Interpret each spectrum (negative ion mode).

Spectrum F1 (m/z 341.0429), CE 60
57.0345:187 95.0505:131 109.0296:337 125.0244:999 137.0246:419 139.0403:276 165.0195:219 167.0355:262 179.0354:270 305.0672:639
[M+Cl]- of C15H14O7; probably Epigallocatechin, Oc1cc(O)c2c(c1)OC(c1cc(O)c(O)c(O)c1)C(O)C2 or a near isomer. Retention 147 s.
Possible structures for C15H14O7 [M+Cl]- (probability): 0.48 Epigallocatechin, Oc1cc(O)c2c(c1)OC(c1cc(O)c(O)c(O)c1)C(O)C2 | 0.07 Oc1cc(O)c2c(c1)OC(c1ccc(O)c(O)c1O)C(O)C2 | 0.06 Oc1cc(O)c(C2Oc3cc(O)cc(O)c3CC2O)c(O)c1 | 0.04 1,3-bis(2,4,6-trihydroxyphenyl)propan-2-one, O=C(Cc1c(O)cc(O)cc1O)Cc1c(O)cc(O)cc1O | 0.35 not listed
Peak formulas, by exact mass: m/z 57.0345 C3H5O- | m/z 95.0505 C6H7O- | m/z 109.0296 C6H5O2- | m/z 125.0244 C6H5O3- | m/z 137.0246 C7H5O3- | m/z 139.0403 C7H7O3- | m/z 165.0195 C8H5O4- | m/z 167.0355 C8H7O4- | m/z 179.0354 C9H7O4- | m/z 305.0672 C15H13O7- loss of HCl

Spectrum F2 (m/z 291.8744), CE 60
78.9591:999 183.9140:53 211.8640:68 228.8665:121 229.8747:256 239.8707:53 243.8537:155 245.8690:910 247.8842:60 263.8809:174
Reads as inorganic or metal-containing ion. Retention 149 s.

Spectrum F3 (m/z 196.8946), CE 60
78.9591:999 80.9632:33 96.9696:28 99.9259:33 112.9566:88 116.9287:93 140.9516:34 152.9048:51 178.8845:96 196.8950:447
Reads as inorganic or metal-containing ion. Retention 155 s.

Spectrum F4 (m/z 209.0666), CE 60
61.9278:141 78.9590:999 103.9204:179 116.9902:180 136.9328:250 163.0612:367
Composition C7H13O7-; not identified further. A better scan would help confirm this. Much of the strong signal is not assigned to this ion. Retention 164 s.

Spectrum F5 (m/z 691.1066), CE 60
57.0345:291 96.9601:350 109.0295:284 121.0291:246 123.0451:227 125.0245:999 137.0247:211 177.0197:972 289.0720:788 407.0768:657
Fragments with one fitting formula: 125.0245 C6H5O3-, 123.0451 C7H7O2-, 121.0291 C7H5O2-, 109.0295 C6H5O2-, 57.0345 C3H5O-. Formula: undetermined. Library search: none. Retention 158 s.

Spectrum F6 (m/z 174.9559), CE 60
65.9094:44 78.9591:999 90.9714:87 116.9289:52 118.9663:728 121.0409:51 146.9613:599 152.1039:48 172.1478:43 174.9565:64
Reads as inorganic or metal-containing ion. Retention 157 s.

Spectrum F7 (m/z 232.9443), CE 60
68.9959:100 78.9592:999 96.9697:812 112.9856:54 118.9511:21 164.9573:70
Reads as inorganic or metal-containing ion. Retention 163 s.

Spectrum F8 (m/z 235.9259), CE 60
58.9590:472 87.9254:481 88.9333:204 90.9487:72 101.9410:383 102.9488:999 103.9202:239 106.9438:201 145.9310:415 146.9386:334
Reads as inorganic or metal-containing ion. Retention 148 s.

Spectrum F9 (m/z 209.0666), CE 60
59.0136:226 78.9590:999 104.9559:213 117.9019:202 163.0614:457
Composition C7H13O7-; not identified further. Much of the strong signal is not assigned to this ion. Retention 155 s.

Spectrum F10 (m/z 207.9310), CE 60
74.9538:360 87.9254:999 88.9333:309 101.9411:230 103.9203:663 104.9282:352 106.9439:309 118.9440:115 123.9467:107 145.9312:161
Reads as inorganic or metal-containing ion. Retention 151 s.

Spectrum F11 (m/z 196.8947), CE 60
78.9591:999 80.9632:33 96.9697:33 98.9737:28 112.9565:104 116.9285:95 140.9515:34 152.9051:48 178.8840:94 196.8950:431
Reads as inorganic or metal-containing ion. Retention 146 s.

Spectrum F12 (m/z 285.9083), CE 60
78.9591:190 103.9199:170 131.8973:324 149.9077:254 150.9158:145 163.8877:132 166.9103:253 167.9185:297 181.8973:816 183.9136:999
Reads as inorganic or metal-containing ion. Retention 156 s.

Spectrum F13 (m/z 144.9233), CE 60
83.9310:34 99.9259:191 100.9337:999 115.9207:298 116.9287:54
Reads as inorganic or metal-containing ion. Retention 153 s.

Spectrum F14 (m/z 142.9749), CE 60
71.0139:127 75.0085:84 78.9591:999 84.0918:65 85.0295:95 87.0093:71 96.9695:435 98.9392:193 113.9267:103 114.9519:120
Tentative composition CH4O6P-. Retention 154 s.
Peak formulas, by exact mass: m/z 78.9591 O3P- loss of CH2O2 + H2O | m/z 96.9695 H2O4P- loss of CH2O2

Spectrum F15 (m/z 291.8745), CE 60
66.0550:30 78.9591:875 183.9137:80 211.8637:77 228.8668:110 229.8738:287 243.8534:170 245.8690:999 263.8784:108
Reads as inorganic or metal-containing ion. Retention 158 s.

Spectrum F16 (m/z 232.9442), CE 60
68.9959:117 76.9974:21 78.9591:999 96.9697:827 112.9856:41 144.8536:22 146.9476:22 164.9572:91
Reads as inorganic or metal-containing ion. Retention 154 s.

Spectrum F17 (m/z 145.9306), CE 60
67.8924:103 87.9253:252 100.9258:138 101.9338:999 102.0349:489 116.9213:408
Reads as inorganic or metal-containing ion. Retention 157 s.

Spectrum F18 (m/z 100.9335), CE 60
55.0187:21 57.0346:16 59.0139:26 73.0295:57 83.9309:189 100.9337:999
Formula: undetermined. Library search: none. Retention 148 s.

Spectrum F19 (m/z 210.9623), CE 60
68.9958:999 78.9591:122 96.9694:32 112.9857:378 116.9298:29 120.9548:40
Tentative composition C2H5NaO8P-. This ion alone may not settle the call. Retention 149 s.
Peak formulas, by exact mass: m/z 68.9958 CH2NaO2- | m/z 78.9591 O3P- | m/z 112.9857 C2H2NaO4- loss of H3PO4

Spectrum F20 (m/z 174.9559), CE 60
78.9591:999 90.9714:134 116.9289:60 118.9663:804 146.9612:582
Reads as inorganic or metal-containing ion. Retention 148 s.

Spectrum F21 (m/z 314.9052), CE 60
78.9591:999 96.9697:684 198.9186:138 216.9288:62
Reads as inorganic or metal-containing ion. Retention 163 s.

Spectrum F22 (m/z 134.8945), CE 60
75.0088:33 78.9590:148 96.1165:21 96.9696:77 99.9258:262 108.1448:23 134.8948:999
Reads as inorganic or metal-containing ion. Retention 147 s.

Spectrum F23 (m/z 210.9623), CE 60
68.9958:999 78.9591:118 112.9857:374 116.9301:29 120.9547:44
Tentative composition C2H5NaO8P-. This ion alone may not settle the call. Retention 158 s.
Peak formulas, by exact mass: m/z 68.9958 CH2NaO2- | m/z 78.9591 O3P- | m/z 112.9857 C2H2NaO4- loss of H3PO4

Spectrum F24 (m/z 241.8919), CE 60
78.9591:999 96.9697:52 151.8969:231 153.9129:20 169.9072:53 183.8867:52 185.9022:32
Reads as inorganic or metal-containing ion. Retention 150 s.

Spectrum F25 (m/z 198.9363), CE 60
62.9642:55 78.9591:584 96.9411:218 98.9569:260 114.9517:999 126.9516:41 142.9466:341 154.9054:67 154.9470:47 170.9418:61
Reads as inorganic or metal-containing ion. Retention 161 s.

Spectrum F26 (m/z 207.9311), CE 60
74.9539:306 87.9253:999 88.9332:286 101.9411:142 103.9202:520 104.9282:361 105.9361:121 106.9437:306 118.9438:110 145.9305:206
Reads as inorganic or metal-containing ion. Retention 160 s.

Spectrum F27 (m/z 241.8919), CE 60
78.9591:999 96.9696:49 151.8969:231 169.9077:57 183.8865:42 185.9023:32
Reads as inorganic or metal-containing ion. Retention 159 s.

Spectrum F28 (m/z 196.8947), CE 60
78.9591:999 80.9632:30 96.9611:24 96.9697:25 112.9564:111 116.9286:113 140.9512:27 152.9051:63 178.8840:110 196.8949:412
Reads as inorganic or metal-containing ion. Retention 164 s.

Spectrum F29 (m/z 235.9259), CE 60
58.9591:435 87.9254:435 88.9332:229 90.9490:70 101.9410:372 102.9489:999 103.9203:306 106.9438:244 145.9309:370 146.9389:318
Reads as inorganic or metal-containing ion. Retention 157 s.

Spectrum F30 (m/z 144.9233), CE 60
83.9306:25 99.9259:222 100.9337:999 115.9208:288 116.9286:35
Reads as inorganic or metal-containing ion. Retention 162 s.

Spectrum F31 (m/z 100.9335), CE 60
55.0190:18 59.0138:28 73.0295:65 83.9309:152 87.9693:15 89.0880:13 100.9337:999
Formula: undetermined. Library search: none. Retention 157 s.

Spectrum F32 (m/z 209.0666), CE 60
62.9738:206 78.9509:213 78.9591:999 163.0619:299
Composition C7H13O7-; not identified further. Much of the strong signal is not assigned to this ion. Retention 146 s.

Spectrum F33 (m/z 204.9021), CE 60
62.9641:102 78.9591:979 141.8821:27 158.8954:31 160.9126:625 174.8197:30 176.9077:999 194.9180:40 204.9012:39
Reads as inorganic or metal-containing ion. Retention 155 s.

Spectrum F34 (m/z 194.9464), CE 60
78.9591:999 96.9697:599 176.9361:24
Reads as inorganic or metal-containing ion. Retention 152 s.

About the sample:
Organism or sample type: Quercus ilex
Mass spectrometer: Thermo Q Exactive Orbitrap
Preparation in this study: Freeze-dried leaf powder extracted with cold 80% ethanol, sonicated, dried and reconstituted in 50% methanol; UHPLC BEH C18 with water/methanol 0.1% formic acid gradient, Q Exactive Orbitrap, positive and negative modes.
This injection: treatment: combined stress (P. cinnamomi inoculation plus drought); material: leaf; method: negative mode; time: day 12; chromatography: Reversed phase; ACQUITY UPLC BEH C18 (100 x 2.1mm,1.7um)
Title: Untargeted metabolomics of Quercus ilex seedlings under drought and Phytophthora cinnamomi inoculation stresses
